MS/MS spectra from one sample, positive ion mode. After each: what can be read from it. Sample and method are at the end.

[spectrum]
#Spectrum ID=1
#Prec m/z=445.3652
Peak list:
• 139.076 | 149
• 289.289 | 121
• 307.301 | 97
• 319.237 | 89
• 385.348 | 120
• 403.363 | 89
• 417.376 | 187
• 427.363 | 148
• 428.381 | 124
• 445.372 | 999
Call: Not annotated. Retention time: 575 s.

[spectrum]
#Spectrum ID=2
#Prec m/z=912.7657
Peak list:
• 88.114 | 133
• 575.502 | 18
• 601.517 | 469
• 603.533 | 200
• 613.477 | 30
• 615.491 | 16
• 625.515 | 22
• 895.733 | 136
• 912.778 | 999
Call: Ion formula probably C57H102NO7+. Retention time: 587 s.
Peaks: 603.533: C39H71O4+; 601.517: C39H69O4+

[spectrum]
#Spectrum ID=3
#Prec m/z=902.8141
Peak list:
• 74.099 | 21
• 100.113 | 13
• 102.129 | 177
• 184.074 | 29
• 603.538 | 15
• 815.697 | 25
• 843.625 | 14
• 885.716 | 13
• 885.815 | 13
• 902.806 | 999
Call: By mass alone: 102.129 C6H16N+, 100.113 C6H14N+. Retention time: 594 s.

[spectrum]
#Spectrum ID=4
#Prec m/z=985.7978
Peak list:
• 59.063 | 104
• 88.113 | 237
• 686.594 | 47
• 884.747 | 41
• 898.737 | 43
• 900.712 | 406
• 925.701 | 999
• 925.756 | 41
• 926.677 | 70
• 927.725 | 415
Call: Ion formula C63H105N2O6+; adduct and structure open. Another ion of the same compound would help confirm this. Retention time: 597 s.

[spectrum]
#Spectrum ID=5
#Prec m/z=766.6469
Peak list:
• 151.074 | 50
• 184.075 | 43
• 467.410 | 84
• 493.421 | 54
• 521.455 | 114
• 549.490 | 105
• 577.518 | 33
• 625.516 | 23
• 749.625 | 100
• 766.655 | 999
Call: Unknown. Retention time: 601 s.

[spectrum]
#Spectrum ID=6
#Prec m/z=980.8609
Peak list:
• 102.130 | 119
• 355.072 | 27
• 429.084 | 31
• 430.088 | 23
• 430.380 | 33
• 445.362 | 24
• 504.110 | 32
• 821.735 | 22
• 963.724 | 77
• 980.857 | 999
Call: Unknown. Retention time: 605 s.

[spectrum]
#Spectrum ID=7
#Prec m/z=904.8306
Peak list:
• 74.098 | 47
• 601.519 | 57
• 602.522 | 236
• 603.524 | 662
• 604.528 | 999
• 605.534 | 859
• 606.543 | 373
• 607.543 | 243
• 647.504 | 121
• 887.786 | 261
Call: Ion formula probably C57H110NO6+. This spectrum alone may not be enough to confirm it. (p = 0.70). Retention time: 622 s.
Peaks: 606.543: C38H72NO4+; 604.528: C38H70NO4+; 603.524: C38H69NO4+•

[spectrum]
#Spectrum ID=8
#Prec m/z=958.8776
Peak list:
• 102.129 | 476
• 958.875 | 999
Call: Ion formula probably C61H116NO6+. This scan alone may not settle the call. Retention time: 623 s.

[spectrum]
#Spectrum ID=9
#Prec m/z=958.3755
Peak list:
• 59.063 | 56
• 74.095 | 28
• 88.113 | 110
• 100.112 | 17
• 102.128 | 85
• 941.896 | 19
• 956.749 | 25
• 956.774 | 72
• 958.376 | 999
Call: By mass alone: 102.128 C6H16N+, 100.112 C6H14N+, 88.113 C5H14N+. Retention time: 627 s.

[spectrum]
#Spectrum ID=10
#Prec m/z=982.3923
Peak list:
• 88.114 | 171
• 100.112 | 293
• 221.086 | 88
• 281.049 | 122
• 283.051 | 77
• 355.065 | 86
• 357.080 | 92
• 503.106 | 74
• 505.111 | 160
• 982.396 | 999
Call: By mass alone: 100.112 C6H14N+. Retention time: 627 s.

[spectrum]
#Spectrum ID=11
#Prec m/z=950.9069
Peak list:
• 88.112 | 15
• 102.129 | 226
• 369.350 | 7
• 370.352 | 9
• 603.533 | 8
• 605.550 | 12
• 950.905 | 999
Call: By mass alone: 102.129 C6H16N+, 88.112 C5H14N+. Retention time: 655 s.

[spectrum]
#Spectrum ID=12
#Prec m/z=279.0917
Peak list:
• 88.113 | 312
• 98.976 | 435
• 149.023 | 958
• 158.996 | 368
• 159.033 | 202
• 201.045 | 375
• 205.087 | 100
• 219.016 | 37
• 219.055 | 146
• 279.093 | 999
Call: Ion formula C18H16OP+; adduct and structure open. Some main peaks are unassigned, so the spectrum may be mixed. Retention time: 664 s.

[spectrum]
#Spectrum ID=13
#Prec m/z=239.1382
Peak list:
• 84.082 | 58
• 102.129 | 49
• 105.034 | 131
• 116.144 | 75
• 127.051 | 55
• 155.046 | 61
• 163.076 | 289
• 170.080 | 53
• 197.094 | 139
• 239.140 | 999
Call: By mass alone: 116.144 C7H18N+. Retention time: 704 s.

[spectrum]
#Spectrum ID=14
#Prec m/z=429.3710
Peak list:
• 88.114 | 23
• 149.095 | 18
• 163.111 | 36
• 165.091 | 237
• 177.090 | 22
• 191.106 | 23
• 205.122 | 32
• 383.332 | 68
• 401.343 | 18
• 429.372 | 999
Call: Formula candidates: C29H49O2+, score 0.56. If C29H49O2+: main product ions: 401.343 C27H45O2+, 383.332 C27H43O+, 205.122 C13H17O2+, 191.106 C12H15O2+, 165.091 C10H13O2+, 149.095 C10H13O+. Retention time: 743 s.

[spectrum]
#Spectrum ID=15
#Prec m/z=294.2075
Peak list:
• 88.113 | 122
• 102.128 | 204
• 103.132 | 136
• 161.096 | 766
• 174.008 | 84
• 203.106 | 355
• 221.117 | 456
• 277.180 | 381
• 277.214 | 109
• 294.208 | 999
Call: Formula candidates: C17H28NO3+, score 0.56. If C17H28NO3+: fragment formulas: 277.180 C17H25O3+, 221.117 C13H17O3+, 161.096 C11H13O+, 102.128 C6H16N+. Retention time: 755 s.

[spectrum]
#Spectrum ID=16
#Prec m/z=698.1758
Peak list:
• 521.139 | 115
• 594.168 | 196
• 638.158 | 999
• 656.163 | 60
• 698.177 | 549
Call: Losses from the precursor: C2H4O2 to 638.158. Retention time: 759 s.

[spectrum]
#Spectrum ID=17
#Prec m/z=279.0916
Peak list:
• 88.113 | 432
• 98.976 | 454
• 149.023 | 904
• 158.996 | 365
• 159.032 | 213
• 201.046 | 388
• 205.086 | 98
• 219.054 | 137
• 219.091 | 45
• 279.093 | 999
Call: Ion formula C18H16OP+; adduct and structure open. Some main peaks are unassigned, so the spectrum may be mixed. Retention time: 762 s.

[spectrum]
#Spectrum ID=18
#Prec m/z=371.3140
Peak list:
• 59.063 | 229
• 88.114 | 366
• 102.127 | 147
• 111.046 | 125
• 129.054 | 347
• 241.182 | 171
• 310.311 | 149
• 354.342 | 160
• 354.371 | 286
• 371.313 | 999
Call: By mass alone: 102.127 C6H16N+. Retention time: 763 s.

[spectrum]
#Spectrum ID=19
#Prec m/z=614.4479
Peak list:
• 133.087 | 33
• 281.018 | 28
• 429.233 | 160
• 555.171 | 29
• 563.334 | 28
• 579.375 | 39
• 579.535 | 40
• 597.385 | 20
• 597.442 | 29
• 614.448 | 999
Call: Tentatively CCCCCCCCCCCCOCCOCCOCCOCCOCCOCCOCCOCCOCC(=O)O or a related isomer (C30H60O11, [M+NH4]+). (p = 0.51). Retention time: 764 s.
Candidates for C30H60O11 [M+NH4]+, with the chance of each: CCCCCCCCCCCCOCCOCCOCCOCCOCCOCCOCCOCCOCC(=O)O 33%; CCCCCCCCOCCOCCOCCOCCOCCOCCOCCOCCOCC(=O)OC(C)(C)C 19%; other 48%
Peaks: 614.448: C30H64NO11+ precursor; 429.233: C18H37O11+; 133.087: C6H13O3+

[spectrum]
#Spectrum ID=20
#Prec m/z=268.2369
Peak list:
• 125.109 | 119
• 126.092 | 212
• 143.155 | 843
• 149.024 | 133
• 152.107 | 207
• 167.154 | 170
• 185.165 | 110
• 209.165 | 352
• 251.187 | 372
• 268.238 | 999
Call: Losses from the precursor: C3H9N to 209.165. By mass alone: 167.154 C10H19N2+, 152.107 C9H14NO+, 143.155 C8H19N2+, 126.092 C7H12NO+. Retention time: 798 s.

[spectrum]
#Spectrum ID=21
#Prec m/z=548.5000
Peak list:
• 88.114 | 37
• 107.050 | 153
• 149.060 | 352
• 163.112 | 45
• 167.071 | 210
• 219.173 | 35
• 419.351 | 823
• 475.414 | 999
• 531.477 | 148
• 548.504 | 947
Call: Tentatively Irganox 1076, CCCCCCCCCCCCCCCCCCOC(=O)CCc1cc(C(C)(C)C)c(O)c(C(C)(C)C)c1 or a related isomer (C35H62O3, [M+NH4]+). Class: Fatty Acyls. (p = 0.54). Retention time: 801 s.
Candidates for C35H62O3 [M+NH4]+, with the chance of each: Irganox 1076, CCCCCCCCCCCCCCCCCCOC(=O)CCc1cc(C(C)(C)C)c(O)c(C(C)(C)C)c1 54%; octadecyl 3-(2,3-ditert-butyl-4-hydroxyphenyl)propanoate, CCCCCCCCCCCCCCCCCCOC(=O)CCc1ccc(O)c(C(C)(C)C)c1C(C)(C)C 3%; other 43%
Peaks: 548.504: C35H66NO3+ precursor; 531.477: C35H63O3+ (loss of NH3); 475.414: C31H55O3+ (loss of C4H11N); 419.351: C27H47O3+; 167.071: C9H11O3+; 163.112: C11H15O+; 149.060: C9H9O2+; 107.050: C7H7O+

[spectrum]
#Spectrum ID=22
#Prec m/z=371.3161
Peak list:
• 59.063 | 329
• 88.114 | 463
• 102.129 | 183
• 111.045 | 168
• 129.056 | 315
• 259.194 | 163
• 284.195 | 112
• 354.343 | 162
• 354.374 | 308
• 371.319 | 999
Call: By mass alone: 129.056 C6H9O3+, 111.045 C6H7O2+. Retention time: 820 s.

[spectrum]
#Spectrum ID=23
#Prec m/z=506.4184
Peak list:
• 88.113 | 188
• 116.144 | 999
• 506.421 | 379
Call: Formula candidates: C31H56NO4+, score 0.27. By mass alone: 116.144 C7H18N+. Retention time: 832 s.

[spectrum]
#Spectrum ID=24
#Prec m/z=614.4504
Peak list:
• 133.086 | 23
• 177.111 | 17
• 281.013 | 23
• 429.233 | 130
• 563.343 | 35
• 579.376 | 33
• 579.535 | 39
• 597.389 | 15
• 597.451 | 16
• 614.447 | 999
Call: Tentatively CCCCCCCCCCCCOCCOCCOCCOCCOCCOCCOCCOCCOCC(=O)O or a related isomer (C30H60O11, [M+NH4]+). (p = 0.51). Retention time: 869 s.
Candidates for C30H60O11 [M+NH4]+, with the chance of each: CCCCCCCCCCCCOCCOCCOCCOCCOCCOCCOCCOCCOCC(=O)O 33%; CCCCCCCCOCCOCCOCCOCCOCCOCCOCCOCCOCC(=O)OC(C)(C)C 19%; other 48%
Peaks: 614.447: C30H64NO11+ precursor; 429.233: C18H37O11+; 133.086: C6H13O3+

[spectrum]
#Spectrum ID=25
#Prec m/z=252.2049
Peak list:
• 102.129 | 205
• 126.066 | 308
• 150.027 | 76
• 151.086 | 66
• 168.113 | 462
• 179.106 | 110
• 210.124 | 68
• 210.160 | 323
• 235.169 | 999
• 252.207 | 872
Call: By mass alone: 168.113 C8H14N3O+, 102.129 C6H16N+. Retention time: 890 s.

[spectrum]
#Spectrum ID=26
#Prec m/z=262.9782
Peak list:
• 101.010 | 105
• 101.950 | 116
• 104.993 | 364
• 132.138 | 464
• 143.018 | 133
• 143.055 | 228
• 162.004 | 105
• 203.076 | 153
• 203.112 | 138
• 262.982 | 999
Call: No annotation. Retention time: 898 s.

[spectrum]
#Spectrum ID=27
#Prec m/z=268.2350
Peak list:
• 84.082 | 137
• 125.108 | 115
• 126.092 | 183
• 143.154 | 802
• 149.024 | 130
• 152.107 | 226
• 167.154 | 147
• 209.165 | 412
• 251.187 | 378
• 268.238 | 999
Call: By mass alone: 143.154 C8H19N2+. Retention time: 916 s.

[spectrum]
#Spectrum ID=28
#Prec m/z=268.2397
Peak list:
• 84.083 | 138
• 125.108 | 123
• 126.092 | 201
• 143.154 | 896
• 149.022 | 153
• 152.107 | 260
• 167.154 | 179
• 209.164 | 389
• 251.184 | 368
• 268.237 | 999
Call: By mass alone: 167.154 C10H19N2+, 143.154 C8H19N2+, 125.108 C7H13N2+. Retention time: 926 s.

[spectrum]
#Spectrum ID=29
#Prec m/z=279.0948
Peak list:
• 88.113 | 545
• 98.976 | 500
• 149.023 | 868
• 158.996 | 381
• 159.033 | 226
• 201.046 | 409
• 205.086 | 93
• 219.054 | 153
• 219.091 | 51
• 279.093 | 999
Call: Ion formula C18H16OP+; adduct and structure open. Some main peaks are unassigned, so the spectrum may be mixed. Retention time: 1034 s.

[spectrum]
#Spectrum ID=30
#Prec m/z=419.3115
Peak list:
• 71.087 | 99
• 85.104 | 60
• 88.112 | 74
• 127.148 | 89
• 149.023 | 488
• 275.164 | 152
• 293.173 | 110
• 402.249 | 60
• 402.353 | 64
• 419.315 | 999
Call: By mass alone: 127.148 C9H19+, 88.112 C5H14N+. Retention time: 1051 s.

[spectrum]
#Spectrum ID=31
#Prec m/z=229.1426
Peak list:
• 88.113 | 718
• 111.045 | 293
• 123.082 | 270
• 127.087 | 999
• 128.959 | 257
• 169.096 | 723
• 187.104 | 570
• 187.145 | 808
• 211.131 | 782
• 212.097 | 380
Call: Ion formula probably C12H21O4+. This spectrum alone may not be enough to confirm it. Retention time: 1070 s.

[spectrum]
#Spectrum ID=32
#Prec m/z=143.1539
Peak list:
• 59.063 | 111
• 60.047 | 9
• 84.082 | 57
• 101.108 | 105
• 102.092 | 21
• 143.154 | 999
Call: C8H19N2+; most likely C8H18N2 as [M+H]+. No structure assigned. Retention time: 1074 s.

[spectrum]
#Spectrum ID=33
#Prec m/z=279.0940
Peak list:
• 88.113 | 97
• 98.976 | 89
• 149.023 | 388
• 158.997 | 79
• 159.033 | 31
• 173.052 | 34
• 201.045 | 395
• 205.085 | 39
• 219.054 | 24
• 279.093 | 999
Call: Ion formula C18H16OP+; adduct and structure open. Retention time: 1076 s.

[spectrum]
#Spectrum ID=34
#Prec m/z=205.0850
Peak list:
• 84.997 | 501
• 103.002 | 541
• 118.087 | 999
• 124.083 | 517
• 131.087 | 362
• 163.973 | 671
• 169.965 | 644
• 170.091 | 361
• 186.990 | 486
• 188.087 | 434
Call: No annotation. Retention time: 1081 s.

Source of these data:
Sample origin: Homo sapiens
This injection: method: positive mode; material: postmortem serum; clinical group: Sudden Infant Death Syndrome
Project: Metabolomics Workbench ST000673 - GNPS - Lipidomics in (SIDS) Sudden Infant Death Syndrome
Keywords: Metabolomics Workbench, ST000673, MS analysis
